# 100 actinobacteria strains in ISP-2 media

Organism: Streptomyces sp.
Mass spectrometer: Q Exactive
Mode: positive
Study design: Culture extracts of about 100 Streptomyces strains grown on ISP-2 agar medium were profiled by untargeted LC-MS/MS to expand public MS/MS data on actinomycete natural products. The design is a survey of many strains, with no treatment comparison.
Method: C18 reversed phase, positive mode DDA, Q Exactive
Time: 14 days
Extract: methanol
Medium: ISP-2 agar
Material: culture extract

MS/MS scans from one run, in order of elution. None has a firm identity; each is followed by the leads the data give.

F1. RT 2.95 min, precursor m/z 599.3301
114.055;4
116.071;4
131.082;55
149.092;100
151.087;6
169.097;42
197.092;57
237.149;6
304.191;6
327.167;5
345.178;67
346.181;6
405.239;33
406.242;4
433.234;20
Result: Low-mass fragments fit 151.087 C8H11N2O+, 131.082 C5H11N2O2+. Candidate ion formulas, none certain: C33H47N2O8+ (96% of fragment height). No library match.

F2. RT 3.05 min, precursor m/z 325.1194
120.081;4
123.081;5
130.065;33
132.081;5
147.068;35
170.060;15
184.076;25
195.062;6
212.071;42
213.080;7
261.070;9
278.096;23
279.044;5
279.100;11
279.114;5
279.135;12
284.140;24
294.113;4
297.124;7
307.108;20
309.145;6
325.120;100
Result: Precursor loses H2O to 307.108, CO to 297.124, CH2O2 to 279.114. Low-mass fragments fit 132.081 C9H10N+, 130.065 C9H8N+, 123.081 C8H11O+, 120.081 C8H10N+. Commonly read as 130.065 (indole methylene), though other structures fit. Formula: undetermined. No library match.

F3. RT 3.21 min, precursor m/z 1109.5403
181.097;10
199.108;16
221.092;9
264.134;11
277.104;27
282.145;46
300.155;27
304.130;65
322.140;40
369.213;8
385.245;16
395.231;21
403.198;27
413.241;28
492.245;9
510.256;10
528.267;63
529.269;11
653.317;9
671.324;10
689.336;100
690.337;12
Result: Formula: undetermined. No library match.
